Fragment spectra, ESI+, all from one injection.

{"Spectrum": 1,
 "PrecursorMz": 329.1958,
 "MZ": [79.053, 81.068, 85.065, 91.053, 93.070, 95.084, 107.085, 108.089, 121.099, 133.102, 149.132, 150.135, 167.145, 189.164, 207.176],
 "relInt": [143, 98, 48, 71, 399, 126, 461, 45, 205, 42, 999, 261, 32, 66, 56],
 "annotation": ["C6H7+", "", "C5H9O+", "C7H7+", "C7H9+", "", "C8H11+", "", "", "", "C11H17+", "", "", "", ""]}
Interpretation: Likely formula C17H28O6 ([M+H]+, ion C17H29O6+). Class: Carboxylic acids and derivatives. Elutes at 231 s.

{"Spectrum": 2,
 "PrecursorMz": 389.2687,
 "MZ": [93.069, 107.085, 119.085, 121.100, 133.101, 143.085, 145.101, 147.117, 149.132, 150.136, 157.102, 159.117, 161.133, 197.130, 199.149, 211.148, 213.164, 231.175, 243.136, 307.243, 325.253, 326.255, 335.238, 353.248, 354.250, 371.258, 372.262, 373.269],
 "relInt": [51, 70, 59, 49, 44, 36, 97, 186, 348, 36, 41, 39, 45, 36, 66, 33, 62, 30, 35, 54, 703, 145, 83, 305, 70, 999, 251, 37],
 "annotation": ["C7H9+", "C8H11+", "C9H11+", "C9H13+", "C10H13+", "", "C11H13+", "C11H15+", "C11H17+", "", "", "", "C12H17+", "", "", "", "", "", "", "", "", "", "", "C24H33O2+ (loss of 2 H2O)", "", "C24H35O3+ (loss of H2O)", "", ""]}
Interpretation: [M+H]+ of C24H36O4; a weak lead is 3,12-Diketocholanic acid, CC(CCC(=O)O)C1CCC2C3CCC4CC(=O)CCC4(C)C3CC(=O)C12C or something close to it. Class: Steroids and steroid derivatives. Elutes at 232 s.
Structure candidates for C24H36O4 [M+H]+, most likely first: 3,12-Diketocholanic acid, CC(CCC(=O)O)C1CCC2C3CCC4CC(=O)CCC4(C)C3CC(=O)C12C (32%) | 7,12-Dioxo-5beta-cholan-24-oic acid, CC(CCC(=O)O)C1CCC2C3C(=O)CC4CCCCC4(C)C3CC(=O)C12C (5%) | other (63%)

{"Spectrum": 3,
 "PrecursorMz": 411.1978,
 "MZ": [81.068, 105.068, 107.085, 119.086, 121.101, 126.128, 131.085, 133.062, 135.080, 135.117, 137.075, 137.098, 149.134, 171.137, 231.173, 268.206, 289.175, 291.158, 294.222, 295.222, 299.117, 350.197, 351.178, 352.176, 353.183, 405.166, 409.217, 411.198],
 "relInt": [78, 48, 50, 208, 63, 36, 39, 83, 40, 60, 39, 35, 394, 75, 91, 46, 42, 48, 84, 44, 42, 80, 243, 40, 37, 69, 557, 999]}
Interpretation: Likely formula C19H32O8 ([M+Na]+, ion C19H32NaO8+). Elutes at 234 s.

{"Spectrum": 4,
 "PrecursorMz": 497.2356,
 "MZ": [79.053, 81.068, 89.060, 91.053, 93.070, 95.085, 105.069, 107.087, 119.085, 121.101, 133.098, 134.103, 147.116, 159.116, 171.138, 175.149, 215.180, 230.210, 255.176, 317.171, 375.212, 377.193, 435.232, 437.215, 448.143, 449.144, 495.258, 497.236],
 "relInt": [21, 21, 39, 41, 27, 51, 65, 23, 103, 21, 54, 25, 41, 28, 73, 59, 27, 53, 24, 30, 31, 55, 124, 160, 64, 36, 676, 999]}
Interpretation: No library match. No confident formula. Fragments with one fitting formula: 147.116 C11H15+, 119.085 C9H11+, 95.085 C7H11+, 91.053 C7H7+. Elutes at 237 s.

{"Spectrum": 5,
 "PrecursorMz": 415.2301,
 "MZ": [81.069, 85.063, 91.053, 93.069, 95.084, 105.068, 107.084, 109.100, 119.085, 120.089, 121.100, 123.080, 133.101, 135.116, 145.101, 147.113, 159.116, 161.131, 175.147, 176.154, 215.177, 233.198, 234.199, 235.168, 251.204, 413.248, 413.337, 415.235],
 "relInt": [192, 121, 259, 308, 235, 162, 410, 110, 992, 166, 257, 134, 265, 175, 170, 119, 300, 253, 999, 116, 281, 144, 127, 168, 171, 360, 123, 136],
 "annotation": ["C6H9+", "", "C7H7+", "C7H9+", "", "", "", "", "C9H11+", "", "C9H13+", "C8H11O+", "C10H13+", "C10H15+", "C11H13+", "", "C12H15+", "", "C13H19+", "C13H20+•", "", "", "", "C15H23O2+", "", "", "", "C21H35O8+ precursor"]}
Interpretation: Likely formula C21H34O8 ([M+H]+, ion C21H35O8+). Elutes at 238 s.
Structure candidates for C21H34O8 [M+H]+, most likely first: CC(=O)OC(C)C=CC1=C(C)CC(OC2OC(CO)C(O)C(O)C2O)CC1(C)C (in silico) (11%) | other (89%)

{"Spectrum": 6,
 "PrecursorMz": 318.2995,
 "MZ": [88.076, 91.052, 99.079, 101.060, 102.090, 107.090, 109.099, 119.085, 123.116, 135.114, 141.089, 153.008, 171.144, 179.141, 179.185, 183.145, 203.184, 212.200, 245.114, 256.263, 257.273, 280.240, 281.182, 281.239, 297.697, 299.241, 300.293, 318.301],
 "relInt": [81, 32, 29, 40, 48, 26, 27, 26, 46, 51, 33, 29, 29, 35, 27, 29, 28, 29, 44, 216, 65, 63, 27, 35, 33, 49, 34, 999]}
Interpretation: Ion formula probably C18H40NO3+. Elutes at 239 s.

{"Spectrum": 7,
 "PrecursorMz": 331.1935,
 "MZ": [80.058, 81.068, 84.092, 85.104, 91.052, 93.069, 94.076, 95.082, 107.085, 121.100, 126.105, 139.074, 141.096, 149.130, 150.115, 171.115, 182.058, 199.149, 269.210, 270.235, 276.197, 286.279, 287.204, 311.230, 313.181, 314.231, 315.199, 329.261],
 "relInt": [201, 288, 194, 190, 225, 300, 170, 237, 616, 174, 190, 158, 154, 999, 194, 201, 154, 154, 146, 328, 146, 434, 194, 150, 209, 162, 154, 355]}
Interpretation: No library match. No confident formula. Losses from the precursor: H2O to 313.181, CO2 to 287.204. Fragments with one fitting formula: 171.115 C13H15+, 121.100 C9H13+, 107.085 C8H11+. Elutes at 239 s.

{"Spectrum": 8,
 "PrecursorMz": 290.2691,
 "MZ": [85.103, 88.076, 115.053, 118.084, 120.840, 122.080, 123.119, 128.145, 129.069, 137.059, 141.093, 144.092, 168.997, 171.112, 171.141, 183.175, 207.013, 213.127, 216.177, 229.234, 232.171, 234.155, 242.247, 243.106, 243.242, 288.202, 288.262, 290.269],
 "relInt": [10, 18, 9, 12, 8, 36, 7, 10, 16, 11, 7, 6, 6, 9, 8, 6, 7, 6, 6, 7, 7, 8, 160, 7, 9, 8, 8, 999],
 "annotation": ["", "C4H10NO+", "", "", "", "", "", "", "", "", "", "", "", "", "", "", "", "", "", "", "", "", "C15H32NO+ (loss of CH4O2)", "", "", "", "", "C16H36NO3+ precursor"]}
Interpretation: Likely formula C16H35NO3 ([M+H]+, ion C16H36NO3+). Elutes at 240 s.

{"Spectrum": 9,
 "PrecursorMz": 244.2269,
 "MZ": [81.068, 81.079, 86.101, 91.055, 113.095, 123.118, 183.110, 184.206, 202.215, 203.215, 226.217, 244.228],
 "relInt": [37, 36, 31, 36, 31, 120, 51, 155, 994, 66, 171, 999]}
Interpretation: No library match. Formula candidates: C14H30NO2+, score 0.90. The first would be C14H29NO2 as [M+H]+. Under C14H30NO2+: assigned ions: 226.217 C14H28NO+, 202.215 C12H28NO+, 184.206 C12H26N+. Losses from the precursor: H2O to 226.217, C2H2O to 202.215, C2H4O2 to 184.206. Elutes at 241 s.

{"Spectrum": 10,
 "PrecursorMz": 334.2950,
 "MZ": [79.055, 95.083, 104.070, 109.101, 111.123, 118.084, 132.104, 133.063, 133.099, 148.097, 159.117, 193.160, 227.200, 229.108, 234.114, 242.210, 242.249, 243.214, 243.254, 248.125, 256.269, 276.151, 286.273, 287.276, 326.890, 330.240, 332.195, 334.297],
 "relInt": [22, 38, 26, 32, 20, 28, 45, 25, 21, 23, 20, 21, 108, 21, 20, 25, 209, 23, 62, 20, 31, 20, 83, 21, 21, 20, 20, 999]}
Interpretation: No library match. No confident formula. Fragments with one fitting formula: 109.101 C8H13+, 104.070 C4H10NO2+. Elutes at 241 s.

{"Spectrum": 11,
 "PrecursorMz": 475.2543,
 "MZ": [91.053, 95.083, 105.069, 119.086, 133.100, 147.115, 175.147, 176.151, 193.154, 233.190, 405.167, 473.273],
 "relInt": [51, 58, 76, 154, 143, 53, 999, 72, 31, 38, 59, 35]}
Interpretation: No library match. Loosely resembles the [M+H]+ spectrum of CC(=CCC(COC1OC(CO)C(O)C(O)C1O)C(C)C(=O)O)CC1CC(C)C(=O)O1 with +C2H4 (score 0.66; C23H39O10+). No confident formula. Fragments with one fitting formula: 147.115 C11H15+, 133.100 C10H13+, 119.086 C9H11+, 105.069 C8H9+, 91.053 C7H7+. Elutes at 242 s.

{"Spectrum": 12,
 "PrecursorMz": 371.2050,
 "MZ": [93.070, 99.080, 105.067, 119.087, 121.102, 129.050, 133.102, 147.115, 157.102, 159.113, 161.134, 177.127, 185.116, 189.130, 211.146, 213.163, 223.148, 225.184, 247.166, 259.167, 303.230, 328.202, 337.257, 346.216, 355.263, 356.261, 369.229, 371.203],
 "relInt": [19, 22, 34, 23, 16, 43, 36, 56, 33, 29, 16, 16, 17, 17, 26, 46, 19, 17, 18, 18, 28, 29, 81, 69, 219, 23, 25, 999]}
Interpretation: Ion formula probably C17H32NaO7+. Another ion of the same compound would help confirm this. Elutes at 246 s.

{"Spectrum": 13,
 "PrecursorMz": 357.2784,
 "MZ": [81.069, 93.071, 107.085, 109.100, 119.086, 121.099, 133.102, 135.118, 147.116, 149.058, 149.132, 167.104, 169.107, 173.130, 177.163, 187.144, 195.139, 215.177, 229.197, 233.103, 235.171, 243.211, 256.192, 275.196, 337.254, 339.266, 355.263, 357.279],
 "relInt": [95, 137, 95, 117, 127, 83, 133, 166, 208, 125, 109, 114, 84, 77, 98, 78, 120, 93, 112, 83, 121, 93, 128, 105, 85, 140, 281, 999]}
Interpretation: The ion is C24H37O2+. Elutes at 246 s.

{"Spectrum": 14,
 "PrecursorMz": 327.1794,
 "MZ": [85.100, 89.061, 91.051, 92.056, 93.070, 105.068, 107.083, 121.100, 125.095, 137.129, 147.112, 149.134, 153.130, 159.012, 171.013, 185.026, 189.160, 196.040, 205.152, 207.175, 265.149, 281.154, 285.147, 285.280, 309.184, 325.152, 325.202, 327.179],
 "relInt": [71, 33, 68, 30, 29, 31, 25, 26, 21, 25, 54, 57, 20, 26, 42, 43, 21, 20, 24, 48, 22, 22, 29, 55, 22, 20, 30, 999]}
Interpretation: Ion formula probably C17H27O6+. A better scan would help confirm this. Elutes at 247 s.

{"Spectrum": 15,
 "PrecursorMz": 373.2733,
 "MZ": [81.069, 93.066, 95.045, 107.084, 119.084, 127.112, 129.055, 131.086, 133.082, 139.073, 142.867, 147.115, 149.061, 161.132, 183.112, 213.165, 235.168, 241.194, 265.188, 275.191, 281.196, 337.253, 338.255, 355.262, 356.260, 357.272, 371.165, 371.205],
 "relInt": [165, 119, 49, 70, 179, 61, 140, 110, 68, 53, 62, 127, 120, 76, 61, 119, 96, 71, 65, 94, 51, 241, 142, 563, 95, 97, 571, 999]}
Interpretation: The ion is C24H37O3+. Much of the strong signal is not assigned to this ion. Elutes at 247 s.

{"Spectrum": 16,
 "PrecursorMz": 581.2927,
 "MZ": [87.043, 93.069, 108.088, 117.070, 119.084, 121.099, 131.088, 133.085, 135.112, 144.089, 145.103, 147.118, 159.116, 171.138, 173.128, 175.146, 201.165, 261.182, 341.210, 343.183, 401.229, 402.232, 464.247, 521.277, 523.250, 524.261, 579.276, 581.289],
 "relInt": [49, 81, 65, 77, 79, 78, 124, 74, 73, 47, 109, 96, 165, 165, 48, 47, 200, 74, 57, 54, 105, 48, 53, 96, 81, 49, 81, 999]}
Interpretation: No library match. No confident formula. Losses from the precursor: C6H12O6 to 401.229. Fragments with one fitting formula: 173.128 C8H17N2O2+, 159.116 C12H15+, 135.112 C5H15N2O2+, 117.070 C9H9+, 93.069 C7H9+. Elutes at 247 s.

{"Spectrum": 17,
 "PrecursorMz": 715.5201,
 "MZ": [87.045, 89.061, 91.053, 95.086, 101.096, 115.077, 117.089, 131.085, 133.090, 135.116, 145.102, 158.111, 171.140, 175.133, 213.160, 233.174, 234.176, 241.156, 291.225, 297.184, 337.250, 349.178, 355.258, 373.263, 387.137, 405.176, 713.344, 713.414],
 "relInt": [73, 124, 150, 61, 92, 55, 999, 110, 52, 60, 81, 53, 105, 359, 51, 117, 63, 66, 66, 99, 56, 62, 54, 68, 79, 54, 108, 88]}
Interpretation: Ion formula probably C36H75O13+. Much of the strong signal is not assigned to this ion. Elutes at 248 s.

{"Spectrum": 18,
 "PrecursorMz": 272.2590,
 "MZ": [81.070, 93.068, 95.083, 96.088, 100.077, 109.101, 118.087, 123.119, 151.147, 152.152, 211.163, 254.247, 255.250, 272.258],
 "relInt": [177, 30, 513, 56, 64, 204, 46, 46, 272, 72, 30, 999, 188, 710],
 "annotation": ["C6H9+", "", "", "", "", "C8H13+", "", "", "", "", "", "C16H32NO+ (loss of H2O)", "", "C16H34NO2+ precursor"]}
Interpretation: Ion formula probably C16H34NO2+. A better scan would help confirm this. Elutes at 250 s.

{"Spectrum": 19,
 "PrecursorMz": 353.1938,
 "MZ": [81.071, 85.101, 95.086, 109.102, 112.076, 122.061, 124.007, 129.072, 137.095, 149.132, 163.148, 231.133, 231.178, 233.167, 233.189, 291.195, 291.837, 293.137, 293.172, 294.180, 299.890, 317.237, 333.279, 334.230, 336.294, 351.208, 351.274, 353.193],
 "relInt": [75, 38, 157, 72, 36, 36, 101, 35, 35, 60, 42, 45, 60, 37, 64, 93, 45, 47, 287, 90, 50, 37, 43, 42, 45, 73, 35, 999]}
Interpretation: Ion formula probably C17H30NaO6+. Elutes at 250 s.

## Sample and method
Organism: Homo sapiens
Mass spectrometer: maXis
Study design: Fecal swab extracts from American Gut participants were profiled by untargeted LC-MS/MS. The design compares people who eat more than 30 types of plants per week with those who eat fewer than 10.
Run details: extract: 90% ethanol-water; material: feces (swab extract)
Project: AMG Veg 500 09222016
Accession: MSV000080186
